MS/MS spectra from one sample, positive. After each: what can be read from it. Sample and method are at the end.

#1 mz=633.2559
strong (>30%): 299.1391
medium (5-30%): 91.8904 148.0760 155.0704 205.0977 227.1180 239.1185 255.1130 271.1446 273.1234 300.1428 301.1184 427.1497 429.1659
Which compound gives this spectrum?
Best ion formula, uncertain: C33H37N4O9+. Confidence 0.54. Elutes at 4.3 min.
Peak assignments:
429.1659 C22H25N2O7+
427.1497 C22H23N2O7+
301.1184 C16H17N2O4+
299.1391 C17H19N2O3+
273.1234 C15H17N2O3+
271.1446 C16H19N2O2+
255.1130 C15H15N2O2+
239.1185 C15H15N2O+
227.1180 C14H15N2O+
205.0977 C11H13N2O2+
155.0704 C8H11O3+
148.0760 C9H10NO+

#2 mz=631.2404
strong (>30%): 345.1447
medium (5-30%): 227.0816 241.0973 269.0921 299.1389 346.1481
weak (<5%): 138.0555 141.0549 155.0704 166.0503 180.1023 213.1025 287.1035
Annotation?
Tentative formulas, best first: C33H35N4O9+ 0.16. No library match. Elutes at 4.1 min.

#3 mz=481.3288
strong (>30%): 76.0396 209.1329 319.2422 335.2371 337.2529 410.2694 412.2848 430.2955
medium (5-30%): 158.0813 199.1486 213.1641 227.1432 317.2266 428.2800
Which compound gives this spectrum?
C26H45N2O6+; most likely C26H41NO6 as [M+NH4]+. No structure assigned. Likely class: Steroids and steroid derivatives. A better scan would help confirm this. Confidence 0.86. Elutes at 3.9 min.
Candidates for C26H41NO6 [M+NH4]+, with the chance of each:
0.25 7-oxo-glycodeoxycholate, CC(CCC(=O)NCC(=O)O)C1CCC2C3C(=O)CC4CC(O)CCC4(C)C3CC(O)C12C
0.75 not listed
Peak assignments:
428.2800 C26H38NO4+ (2 H2O + NH3 lost)
410.2694 C26H36NO3+ (H9NO3 lost)
337.2529 C24H33O+
335.2371 C24H31O+
319.2422 C24H31+
317.2266 C24H29+
227.1432 C16H19O+
213.1641 C16H21+
209.1329 C16H17+
199.1486 C15H19+
158.0813 C7H12NO3+
76.0396 C2H6NO2+

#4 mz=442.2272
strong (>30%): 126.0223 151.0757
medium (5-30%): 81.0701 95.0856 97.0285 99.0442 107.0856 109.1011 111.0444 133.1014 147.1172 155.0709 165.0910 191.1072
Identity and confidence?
Best ion formula, uncertain: C18H36NO11+. A better scan would help confirm this. Confidence 0.73. Elutes at 4.1 min.
Peak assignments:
191.1072 C12H15O2+
165.0910 C10H13O2+
155.0709 C8H11O3+
151.0757 C9H11O2+
147.1172 C11H15+
133.1014 C10H13+
111.0444 C6H7O2+
109.1011 C8H13+
107.0856 C8H11+
99.0442 C5H7O2+
97.0285 C5H5O2+
95.0856 C7H11+
81.0701 C6H9+

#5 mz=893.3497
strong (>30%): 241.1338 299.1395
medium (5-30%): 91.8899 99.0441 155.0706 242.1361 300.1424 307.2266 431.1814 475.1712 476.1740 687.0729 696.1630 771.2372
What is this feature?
Low-mass fragments fit 155.0706 C8H11O3+, 99.0441 C5H7O2+. Formula: undetermined. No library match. Elutes at 4.0 min.

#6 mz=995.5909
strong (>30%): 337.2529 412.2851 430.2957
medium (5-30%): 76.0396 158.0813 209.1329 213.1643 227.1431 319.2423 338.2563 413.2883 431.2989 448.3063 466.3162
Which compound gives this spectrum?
Low-mass fragments fit 158.0813 C7H12NO3+, 76.0396 C2H6NO2+. Formula: undetermined. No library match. Elutes at 3.9 min.

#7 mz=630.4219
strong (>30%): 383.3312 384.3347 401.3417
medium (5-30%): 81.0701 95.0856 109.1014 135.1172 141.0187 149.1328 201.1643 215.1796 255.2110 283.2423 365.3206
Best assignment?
C33H60NO10+; most likely C33H56O10 as [M+NH4]+. No structure assigned. Likely class: Steroids and steroid derivatives. Confidence 0.95. Elutes at 4.2 min.
Peak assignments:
401.3417 C27H45O2+
283.2423 C21H31+
255.2110 C19H27+
215.1796 C16H23+
201.1643 C15H21+
149.1328 C11H17+
141.0187 C6H5O4+
135.1172 C10H15+
109.1014 C8H13+
95.0856 C7H11+
81.0701 C6H9+

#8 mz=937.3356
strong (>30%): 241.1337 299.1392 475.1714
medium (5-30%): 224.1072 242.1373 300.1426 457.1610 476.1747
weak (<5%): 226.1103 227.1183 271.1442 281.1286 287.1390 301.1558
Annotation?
Tentatively Bilirubin diglucuronide, C=CC1=C(C)C(=Cc2[nH]c(Cc3[nH]c(C=C4NC(=O)C(C)=C4C=C)c(C)c3CCC(=O)OC3OC(C(=O)O)C(O)C(O)C3O)c(CCC(=O)OC3OC(C(=O)O)C(O)C(O)C3O)c2C)NC1=O or a related isomer (C45H52N4O18, [M+H]+). Likely class: Tetrapyrroles and derivatives. Confidence 0.52. Elutes at 3.8 min.
Candidates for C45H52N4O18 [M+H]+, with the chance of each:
0.27 Bilirubin diglucuronide, C=CC1=C(C)C(=Cc2[nH]c(Cc3[nH]c(C=C4NC(=O)C(C)=C4C=C)c(C)c3CCC(=O)OC3OC(C(=O)O)C(O)C(O)C3O)c(CCC(=O)OC3OC(C(=O)O)C(O)C(O)C3O)c2C)NC1=O
0.03 C=CC1=C(C)C(=Cc2[nH]c(Cc3[nH]c(C=C4NC(=O)C(C)=C4C=C)c(C)c3CCC(=O)OC3C(O)C(O)OC(C(=O)O)C3O)c(CCC(=O)OC3C(O)C(O)OC(C(=O)O)C3O)c2C)NC1=O
0.70 not listed
Peak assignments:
301.1558 C17H21N2O3+
299.1392 C17H19N2O3+
241.1337 C15H17N2O+
224.1072 C15H14NO+

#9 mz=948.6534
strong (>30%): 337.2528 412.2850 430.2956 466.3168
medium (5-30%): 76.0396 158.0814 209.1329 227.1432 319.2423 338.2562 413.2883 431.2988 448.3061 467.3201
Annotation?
Likely glycocholic acid, CC(CCC(=O)NCC(=O)O)C1CCC2C3C(O)CC4CC(O)CCC4(C)C3CC(O)C12C (C26H43NO6, [2M+NH4]+). Likely class: Steroids and steroid derivatives. Another ion of the same compound would help confirm this. Confidence 0.83. Elutes at 3.9 min.
Peak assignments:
466.3168 C26H44NO6+
448.3061 C26H42NO5+
430.2956 C26H40NO4+
412.2850 C26H38NO3+
337.2528 C24H33O+
319.2423 C24H31+
227.1432 C16H19O+
209.1329 C16H17+
158.0814 C7H12NO3+
76.0396 C2H6NO2+

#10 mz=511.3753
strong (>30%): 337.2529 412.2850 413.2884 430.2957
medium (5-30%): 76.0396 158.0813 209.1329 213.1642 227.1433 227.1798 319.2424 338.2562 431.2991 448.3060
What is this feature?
C28H51N2O6+; most likely C28H47NO6 as [M+NH4]+. No structure assigned. A better scan would help confirm this. Confidence 0.78. Elutes at 3.9 min.
Candidates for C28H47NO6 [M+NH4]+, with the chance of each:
0.29 CCOC(=O)CNC(=O)CCC(C)C1CCC2C3C(O)CC4CC(O)CCC4(C)C3CC(O)C12C
0.71 not listed
Peak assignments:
448.3060 C26H42NO5+ (C2H9NO lost)
430.2957 C26H40NO4+ (C2H11NO2 lost)
412.2850 C26H38NO3+ (C2H13NO3 lost)
227.1798 C17H23+
227.1433 C16H19O+
213.1642 C16H21+
209.1329 C16H17+
158.0813 C7H12NO3+
76.0396 C2H6NO2+

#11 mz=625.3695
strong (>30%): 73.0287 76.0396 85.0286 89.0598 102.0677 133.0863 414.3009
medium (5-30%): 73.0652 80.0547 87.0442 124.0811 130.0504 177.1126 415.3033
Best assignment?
Best ion formula, uncertain: C32H53N2O10+. Another ion of the same compound would help confirm this. Confidence 0.89. Elutes at 3.8 min.
Peak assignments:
414.3009 C26H40NO3+
177.1126 C8H17O4+
133.0863 C6H13O3+
130.0504 C5H8NO3+
89.0598 C4H9O2+
87.0442 C4H7O2+
85.0286 C4H5O2+
76.0396 C2H6NO2+
73.0652 C4H9O+
73.0287 C3H5O2+

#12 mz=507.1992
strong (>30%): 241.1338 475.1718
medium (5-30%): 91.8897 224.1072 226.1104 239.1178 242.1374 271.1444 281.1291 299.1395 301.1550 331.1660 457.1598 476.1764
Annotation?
Formula: undetermined. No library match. Elutes at 3.4 min.

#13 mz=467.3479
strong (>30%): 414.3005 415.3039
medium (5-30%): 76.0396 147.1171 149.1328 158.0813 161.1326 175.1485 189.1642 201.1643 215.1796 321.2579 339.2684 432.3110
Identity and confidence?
Likely Glycoursodeoxycholic acid, CC(CCC(=O)NCC(=O)O)C1CCC2C3C(O)CC4CC(O)CCC4(C)C3CCC12C or a close isomer (C26H43NO5, [M+NH4]+). Likely class: Steroids and steroid derivatives. Confidence 0.84. Elutes at 4.3 min.
Peak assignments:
432.3110 C26H42NO4+ (H2O + NH3 lost)
414.3005 C26H40NO3+ (2 H2O + NH3 lost)
339.2684 C24H35O+
321.2579 C24H33+
215.1796 C16H23+
201.1643 C15H21+
189.1642 C14H21+
175.1485 C13H19+
161.1326 C12H17+
158.0813 C7H12NO3+
149.1328 C11H17+
147.1171 C11H15+
76.0396 C2H6NO2+

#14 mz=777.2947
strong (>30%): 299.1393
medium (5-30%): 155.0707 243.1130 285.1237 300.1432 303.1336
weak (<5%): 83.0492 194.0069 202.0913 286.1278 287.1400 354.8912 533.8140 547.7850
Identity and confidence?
C39H45N4O13+; most likely C39H44N4O13 as [M+H]+. No structure assigned. Likely class: Tetrapyrroles and derivatives. Confidence 0.74. Elutes at 4.0 min.
Peak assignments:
303.1336 C16H19N2O4+
299.1393 C17H19N2O3+
285.1237 C16H17N2O3+
243.1130 C14H15N2O2+
155.0707 C8H11O3+

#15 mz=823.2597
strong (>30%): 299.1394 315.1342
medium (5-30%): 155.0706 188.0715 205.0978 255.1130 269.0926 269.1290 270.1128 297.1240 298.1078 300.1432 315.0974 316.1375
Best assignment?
Low-mass fragments fit 155.0706 C8H11O3+. Formula: undetermined. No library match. Elutes at 4.1 min.

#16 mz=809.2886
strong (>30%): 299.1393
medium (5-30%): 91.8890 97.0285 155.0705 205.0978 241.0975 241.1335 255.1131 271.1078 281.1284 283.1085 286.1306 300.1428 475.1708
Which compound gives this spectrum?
Low-mass fragments fit 155.0705 C8H11O3+, 97.0285 C5H5O2+. Formula: undetermined. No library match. Elutes at 4.0 min.

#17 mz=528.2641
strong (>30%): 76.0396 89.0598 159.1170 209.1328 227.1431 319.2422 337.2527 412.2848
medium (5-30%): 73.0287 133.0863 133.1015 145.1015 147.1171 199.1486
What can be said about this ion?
Low-mass fragments fit 159.1170 C12H15+, 147.1171 C11H15+, 145.1015 C11H13+, 133.1015 C10H13+, 133.0863 C6H13O3+, 89.0598 C4H9O2+, 76.0396 C2H6NO2+, 73.0287 C3H5O2+. Often a marker: 133.0863 (polyethylene glycol unit), 89.0598 (polyethylene glycol unit); isomers are possible. Formula: undetermined. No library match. Elutes at 3.6 min.

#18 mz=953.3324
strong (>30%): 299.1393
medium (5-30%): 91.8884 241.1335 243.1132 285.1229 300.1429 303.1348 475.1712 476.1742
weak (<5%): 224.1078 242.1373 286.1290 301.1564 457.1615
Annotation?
Best ion formula, uncertain: C45H53N4O19+. Confidence 0.75. Elutes at 3.6 min.
Peak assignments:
303.1348 C16H19N2O4+
299.1393 C17H19N2O3+
285.1229 C16H17N2O3+
243.1132 C14H15N2O2+
241.1335 C15H17N2O+
224.1078 C15H14NO+

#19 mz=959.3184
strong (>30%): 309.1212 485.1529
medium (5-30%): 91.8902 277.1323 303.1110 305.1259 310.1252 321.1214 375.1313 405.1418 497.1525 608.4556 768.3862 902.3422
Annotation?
C45H52N4NaO18+; most likely C45H52N4O18 as [M+Na]+. No structure assigned. Likely class: Tetrapyrroles and derivatives. Confidence 0.74. Elutes at 3.9 min.
Candidates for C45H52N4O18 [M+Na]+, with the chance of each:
0.39 Bilirubin diglucuronide, C=CC1=C(C)C(=Cc2[nH]c(Cc3[nH]c(C=C4NC(=O)C(C)=C4C=C)c(C)c3CCC(=O)OC3OC(C(=O)O)C(O)C(O)C3O)c(CCC(=O)OC3OC(C(=O)O)C(O)C(O)C3O)c2C)NC1=O
0.61 not listed
Peak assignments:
321.1214 C17H18N2NaO3+
309.1212 C16H18N2NaO3+
303.1110 C17H16N2NaO2+
277.1323 C16H18N2NaO+

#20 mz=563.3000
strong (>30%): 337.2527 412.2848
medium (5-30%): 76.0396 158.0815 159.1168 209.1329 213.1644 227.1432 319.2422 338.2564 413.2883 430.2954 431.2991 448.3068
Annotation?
Ion formula C26H47N2O9S+; adduct and structure open. Elutes at 3.6 min.

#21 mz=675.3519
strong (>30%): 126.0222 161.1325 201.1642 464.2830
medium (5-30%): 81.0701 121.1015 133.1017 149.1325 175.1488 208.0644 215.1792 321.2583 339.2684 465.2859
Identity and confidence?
C32H55N2O11S+; most likely C32H51NO11S as [M+NH4]+. No structure assigned. Confidence 0.76. Elutes at 3.5 min.
Candidates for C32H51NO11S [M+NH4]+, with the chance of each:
0.20 CC(CCC(=O)NCCS(=O)(=O)O)C1CCC2C3CC=C4CC(OC5OC(C(=O)O)C(O)C(O)C5O)CCC4(C)C3CCC12C (in silico)
0.80 not listed
Peak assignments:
464.2830 C26H42NO4S+
339.2684 C24H35O+
215.1792 C16H23+
208.0644 C7H14NO4S+
201.1642 C15H21+
175.1488 C13H19+
161.1325 C12H17+
149.1325 C11H17+
133.1017 C10H13+
126.0222 C2H8NO3S+
121.1015 C9H13+
81.0701 C6H9+

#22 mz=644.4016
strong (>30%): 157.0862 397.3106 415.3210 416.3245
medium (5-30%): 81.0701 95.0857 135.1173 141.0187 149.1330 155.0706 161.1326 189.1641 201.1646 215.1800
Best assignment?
Low-mass fragments fit 161.1326 C12H17+, 157.0862 C8H13O3+, 155.0706 C8H11O3+, 149.1330 C11H17+, 141.0187 C6H5O4+, 135.1173 C10H15+, 95.0857 C7H11+, 81.0701 C6H9+. Formula: undetermined. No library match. Elutes at 4.2 min.

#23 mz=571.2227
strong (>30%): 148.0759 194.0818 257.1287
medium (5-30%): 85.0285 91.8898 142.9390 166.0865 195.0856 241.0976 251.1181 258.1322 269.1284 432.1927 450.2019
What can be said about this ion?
Low-mass fragments fit 85.0285 C4H5O2+. Tentative formulas, best first: C28H35N4O7S+ 0.08. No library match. Elutes at 3.5 min.

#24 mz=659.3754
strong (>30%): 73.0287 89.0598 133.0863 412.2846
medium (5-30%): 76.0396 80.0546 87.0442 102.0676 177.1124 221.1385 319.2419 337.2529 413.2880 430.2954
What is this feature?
Low-mass fragments fit 133.0863 C6H13O3+, 89.0598 C4H9O2+, 87.0442 C4H7O2+, 76.0396 C2H6NO2+, 73.0287 C3H5O2+. Often a marker: 133.0863 (polyethylene glycol unit), 89.0598 (polyethylene glycol unit); isomers are possible. Formula: undetermined. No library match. Elutes at 3.6 min.

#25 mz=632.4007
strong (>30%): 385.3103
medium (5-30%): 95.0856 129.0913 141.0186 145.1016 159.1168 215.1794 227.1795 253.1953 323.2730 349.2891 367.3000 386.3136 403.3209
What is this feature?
C32H58NO11+; most likely C32H54O11 as [M+NH4]+. No structure assigned. Elutes at 3.8 min.

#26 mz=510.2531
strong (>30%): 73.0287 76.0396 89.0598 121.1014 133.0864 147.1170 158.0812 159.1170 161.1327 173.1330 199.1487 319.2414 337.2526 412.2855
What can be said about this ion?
Best ion formula, uncertain: C26H40NO7S+. Likely class: Steroids and steroid derivatives. Confidence 0.63. Elutes at 3.7 min.
Peak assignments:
412.2855 C26H38NO3+ (H2O4S lost)
337.2526 C24H33O+
319.2414 C24H31+
199.1487 C15H19+
173.1330 C13H17+
161.1327 C12H17+
159.1170 C12H15+
158.0812 C7H12NO3+
147.1170 C11H15+
121.1014 C9H13+
76.0396 C2H6NO2+
73.0287 C3H5O2+

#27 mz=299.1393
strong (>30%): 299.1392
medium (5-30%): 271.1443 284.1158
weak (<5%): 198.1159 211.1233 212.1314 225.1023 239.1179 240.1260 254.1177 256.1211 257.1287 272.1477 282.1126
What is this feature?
Ion formula C17H19N2O3+; adduct and structure open. A better scan would help confirm this. Confidence 0.93. Elutes at 3.8 min.
Peak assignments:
299.1392 C17H19N2O3+ (precursor)
284.1158 C16H16N2O3+•
282.1126 C17H16NO3+ (NH3 lost)
271.1443 C16H19N2O2+ (CO lost)
257.1287 C15H17N2O2+ (C2H2O lost)
254.1177 C16H16NO2+ (CH3NO lost)
240.1260 C15H16N2O+•
239.1179 C15H15N2O+ (C2H4O2 lost)
225.1023 C14H13N2O+ (C3H6O2 lost)
212.1314 C14H16N2+•
211.1233 C14H15N2+ (C3H4O3 lost)
198.1159 C13H14N2+•

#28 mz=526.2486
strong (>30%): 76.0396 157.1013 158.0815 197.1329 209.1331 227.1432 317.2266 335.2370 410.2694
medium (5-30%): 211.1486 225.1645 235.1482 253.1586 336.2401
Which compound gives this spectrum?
Low-mass fragments fit 158.0815 C7H12NO3+, 157.1013 C12H13+, 76.0396 C2H6NO2+. Formula: undetermined. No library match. Elutes at 3.4 min.

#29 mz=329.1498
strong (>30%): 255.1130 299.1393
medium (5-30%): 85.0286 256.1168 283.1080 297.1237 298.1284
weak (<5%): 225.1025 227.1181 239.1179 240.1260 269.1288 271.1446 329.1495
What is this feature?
Best ion formula, uncertain: C18H21N2O4+. Confidence 0.59. Elutes at 4.0 min.
Peak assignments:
329.1495 C18H21N2O4+ (precursor)
299.1393 C17H19N2O3+ (CH2O lost)
297.1237 C17H17N2O3+ (CH4O lost)
283.1080 C16H15N2O3+ (C2H6O lost)
271.1446 C16H19N2O2+ (C2H2O2 lost)
269.1288 C16H17N2O2+ (C2H4O2 lost)
255.1130 C15H15N2O2+ (C3H6O2 lost)
227.1181 C14H15N2O+
85.0286 C4H5O2+

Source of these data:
Species: Homo sapiens
MS platform: Q Exactive
Preparation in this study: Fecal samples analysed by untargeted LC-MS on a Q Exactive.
Material: feces
Clinical group: inflammatory bowel disease
Data set: IBD Stool Samples Metabolomics
Tags: metabolomics, LCMS, Untargeted Metabolomics, Stool
